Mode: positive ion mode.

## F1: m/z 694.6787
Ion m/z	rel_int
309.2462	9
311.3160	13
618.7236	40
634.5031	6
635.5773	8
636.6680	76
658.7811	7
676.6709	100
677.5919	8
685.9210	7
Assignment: Reads as inorganic or metal-containing ion. Estimated probability 0.65. Retention time: 1486 s.

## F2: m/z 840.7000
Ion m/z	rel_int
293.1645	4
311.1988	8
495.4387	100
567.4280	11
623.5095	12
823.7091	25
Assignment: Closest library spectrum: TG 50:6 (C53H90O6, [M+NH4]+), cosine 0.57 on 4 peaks; too weak to name it. Retention time: 1570 s.

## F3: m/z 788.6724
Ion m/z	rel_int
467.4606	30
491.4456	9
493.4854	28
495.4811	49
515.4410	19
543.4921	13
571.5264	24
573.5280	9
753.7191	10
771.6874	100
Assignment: Best ion formula, uncertain: C49H90NO6+. Retention time: 1538 s.

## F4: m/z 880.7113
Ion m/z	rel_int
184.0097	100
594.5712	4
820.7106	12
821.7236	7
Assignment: Best ion formula, uncertain: C52H99NO7P+. A better scan would help confirm this. Some main peaks are unassigned, so the spectrum may be mixed. Retention time: 1478 s.

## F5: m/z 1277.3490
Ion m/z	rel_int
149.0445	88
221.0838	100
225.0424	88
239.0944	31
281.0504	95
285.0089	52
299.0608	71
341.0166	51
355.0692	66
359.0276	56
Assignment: Low-mass fragments fit 149.0445 C5H9O5+. Retention time: 1560 s.

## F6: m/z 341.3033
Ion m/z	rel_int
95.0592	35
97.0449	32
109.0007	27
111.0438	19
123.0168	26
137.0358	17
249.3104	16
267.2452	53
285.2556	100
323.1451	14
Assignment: Best ion formula, uncertain: C21H41O3+. Some main peaks are unassigned, so the spectrum may be mixed. Retention time: 1494 s.

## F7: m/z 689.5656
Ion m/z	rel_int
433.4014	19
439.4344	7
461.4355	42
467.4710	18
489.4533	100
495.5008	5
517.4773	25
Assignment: The ion is C41H78NaO6+. A better scan would help confirm this. Retention time: 1502 s.

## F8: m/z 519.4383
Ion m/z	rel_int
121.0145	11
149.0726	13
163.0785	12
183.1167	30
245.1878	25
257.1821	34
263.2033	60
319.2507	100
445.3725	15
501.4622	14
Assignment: The ion is C33H59O4+. A better scan would help confirm this. Some main peaks are unassigned, so the spectrum may be mixed. Retention time: 1512 s.

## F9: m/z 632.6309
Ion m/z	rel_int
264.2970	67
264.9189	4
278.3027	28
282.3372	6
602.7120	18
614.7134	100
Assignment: The ion is C42H82NO2+. A better scan would help confirm this. Some main peaks are unassigned, so the spectrum may be mixed. Retention time: 1499 s.

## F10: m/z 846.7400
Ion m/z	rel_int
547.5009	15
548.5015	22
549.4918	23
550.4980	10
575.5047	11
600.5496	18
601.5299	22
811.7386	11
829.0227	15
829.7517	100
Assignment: The ion is C53H98NO6+. What was isolated is the M+2 isotope of that ion. Retention time: 1597 s.

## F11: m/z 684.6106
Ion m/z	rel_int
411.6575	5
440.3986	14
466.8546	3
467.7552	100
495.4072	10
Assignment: The ion is C41H82NO6+. A better scan would help confirm this. Some main peaks are unassigned, so the spectrum may be mixed. Retention time: 1499 s.

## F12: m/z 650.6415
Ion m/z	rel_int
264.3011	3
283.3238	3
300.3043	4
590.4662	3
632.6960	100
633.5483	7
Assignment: The ion is C42H84NO3+. A better scan would help confirm this. Some main peaks are unassigned, so the spectrum may be mixed. Retention time: 1516 s.

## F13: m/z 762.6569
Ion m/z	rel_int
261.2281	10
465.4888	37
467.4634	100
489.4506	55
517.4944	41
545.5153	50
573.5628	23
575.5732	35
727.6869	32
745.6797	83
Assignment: Best ion formula, uncertain: C47H88NO6+. Retention time: 1526 s.

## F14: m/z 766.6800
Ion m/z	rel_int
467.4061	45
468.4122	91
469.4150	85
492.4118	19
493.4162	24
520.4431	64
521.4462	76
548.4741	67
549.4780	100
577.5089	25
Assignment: The ion is C47H90NO6+. What was isolated is the M+2 isotope of that ion. Retention time: 1551 s.

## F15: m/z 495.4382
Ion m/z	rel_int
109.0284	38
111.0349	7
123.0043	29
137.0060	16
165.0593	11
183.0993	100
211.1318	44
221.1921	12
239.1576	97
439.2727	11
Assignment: The ion is C31H59O4+. A better scan would help confirm this. Retention time: 1544 s.

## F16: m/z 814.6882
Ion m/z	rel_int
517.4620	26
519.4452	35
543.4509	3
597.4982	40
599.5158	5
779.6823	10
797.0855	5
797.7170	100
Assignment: Best ion formula, uncertain: C51H92NO6+. Retention time: 1531 s.

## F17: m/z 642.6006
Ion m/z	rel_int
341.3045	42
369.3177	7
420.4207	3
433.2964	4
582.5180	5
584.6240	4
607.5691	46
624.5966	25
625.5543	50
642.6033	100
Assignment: Best ion formula, uncertain: C39H80NO5+. Retention time: 1493 s.

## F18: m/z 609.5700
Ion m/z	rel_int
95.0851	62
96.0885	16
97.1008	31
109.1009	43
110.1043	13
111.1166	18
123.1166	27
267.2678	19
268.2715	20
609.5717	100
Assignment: Best ion formula, uncertain: C39H75O4+. What was isolated is the M+2 isotope of that ion. Estimated probability 0.56. Retention time: 1496 s.

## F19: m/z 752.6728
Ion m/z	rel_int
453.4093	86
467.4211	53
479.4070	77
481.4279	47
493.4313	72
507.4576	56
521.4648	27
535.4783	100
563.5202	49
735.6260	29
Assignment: The ion is C46H90NO6+. Retention time: 1569 s.

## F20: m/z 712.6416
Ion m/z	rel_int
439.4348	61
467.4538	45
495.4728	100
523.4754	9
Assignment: The ion is C43H86NO6+. A better scan would help confirm this. Retention time: 1544 s.

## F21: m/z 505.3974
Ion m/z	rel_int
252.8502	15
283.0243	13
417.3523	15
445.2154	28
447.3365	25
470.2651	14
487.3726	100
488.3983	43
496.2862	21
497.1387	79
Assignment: Best ion formula, uncertain: C30H53N2O4+. A better scan would help confirm this. Retention time: 1532 s.

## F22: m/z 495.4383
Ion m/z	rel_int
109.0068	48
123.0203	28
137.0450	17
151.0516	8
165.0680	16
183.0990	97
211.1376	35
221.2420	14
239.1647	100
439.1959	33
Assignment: The ion is C31H59O4+. A better scan would help confirm this. Retention time: 1595 s.

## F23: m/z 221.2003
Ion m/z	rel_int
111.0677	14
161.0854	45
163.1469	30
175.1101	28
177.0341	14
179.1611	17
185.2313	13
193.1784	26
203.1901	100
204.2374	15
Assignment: Best ion formula, uncertain: C14H25N2+. A better scan would help confirm this. Some main peaks are unassigned, so the spectrum may be mixed. Retention time: 1488 s.

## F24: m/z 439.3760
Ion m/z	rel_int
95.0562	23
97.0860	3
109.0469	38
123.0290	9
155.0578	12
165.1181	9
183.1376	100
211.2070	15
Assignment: Best ion formula, uncertain: C27H51O4+. Estimated probability 0.76. Retention time: 1547 s.
Peak assignments: 183.1376 = C11H19O2+

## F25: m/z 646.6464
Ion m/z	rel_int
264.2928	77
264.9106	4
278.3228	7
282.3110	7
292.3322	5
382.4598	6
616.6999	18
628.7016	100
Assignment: The ion is C43H84NO2+. A better scan would help confirm this. Some main peaks are unassigned, so the spectrum may be mixed. Retention time: 1530 s.

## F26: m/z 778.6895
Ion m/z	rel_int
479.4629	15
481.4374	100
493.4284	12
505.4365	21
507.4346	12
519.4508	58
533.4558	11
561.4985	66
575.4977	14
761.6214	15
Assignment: The ion is C48H92NO6+. A better scan would help confirm this. Retention time: 1573 s.

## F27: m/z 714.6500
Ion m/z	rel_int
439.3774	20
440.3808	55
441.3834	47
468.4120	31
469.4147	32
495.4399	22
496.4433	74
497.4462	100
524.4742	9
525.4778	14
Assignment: Best ion formula, uncertain: C43H86NO6+. What was isolated is the M+2 isotope of that ion. Retention time: 1547 s.

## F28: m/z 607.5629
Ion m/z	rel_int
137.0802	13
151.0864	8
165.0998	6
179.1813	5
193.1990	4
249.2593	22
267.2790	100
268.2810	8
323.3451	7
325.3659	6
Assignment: The ion is C39H75O4+. A better scan would help confirm this. Retention time: 1489 s.

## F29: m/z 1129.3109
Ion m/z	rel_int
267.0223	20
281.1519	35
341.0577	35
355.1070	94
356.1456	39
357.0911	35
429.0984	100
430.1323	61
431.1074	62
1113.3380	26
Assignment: Reads as siloxane background ion. A better scan would help confirm this. Estimated probability 0.93. Retention time: 1521 s.

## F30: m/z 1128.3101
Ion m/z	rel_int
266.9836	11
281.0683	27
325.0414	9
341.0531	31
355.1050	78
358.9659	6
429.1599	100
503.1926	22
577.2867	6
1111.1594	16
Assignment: Reads as siloxane background ion. A better scan would help confirm this. Estimated probability 0.93. Retention time: 1523 s.

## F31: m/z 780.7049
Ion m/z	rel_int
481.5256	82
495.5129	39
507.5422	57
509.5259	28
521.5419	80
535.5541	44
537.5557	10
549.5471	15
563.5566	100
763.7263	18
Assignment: Best ion formula, uncertain: C48H94NO6+. A better scan would help confirm this. Retention time: 1600 s.

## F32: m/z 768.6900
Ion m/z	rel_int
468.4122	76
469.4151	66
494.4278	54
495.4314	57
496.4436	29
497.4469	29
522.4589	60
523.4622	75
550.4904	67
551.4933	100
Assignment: No annotation. Retention time: 1585 s.

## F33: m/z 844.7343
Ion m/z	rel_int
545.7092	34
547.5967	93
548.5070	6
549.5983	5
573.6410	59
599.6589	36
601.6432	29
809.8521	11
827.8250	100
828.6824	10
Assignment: Best ion formula, uncertain: C53H98NO6+. A better scan would help confirm this. Some main peaks are unassigned, so the spectrum may be mixed. Retention time: 1592 s.

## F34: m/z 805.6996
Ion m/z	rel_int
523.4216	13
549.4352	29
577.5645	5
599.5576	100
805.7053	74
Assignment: Best ion formula, uncertain: C49H93N2O6+. This ion alone may not settle the call. Retention time: 1554 s.

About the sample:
Study organism: Homo sapiens
Acquired on: LTQ Velos ETD
Method: LC-MS/MS lipidomics positive mode
Study: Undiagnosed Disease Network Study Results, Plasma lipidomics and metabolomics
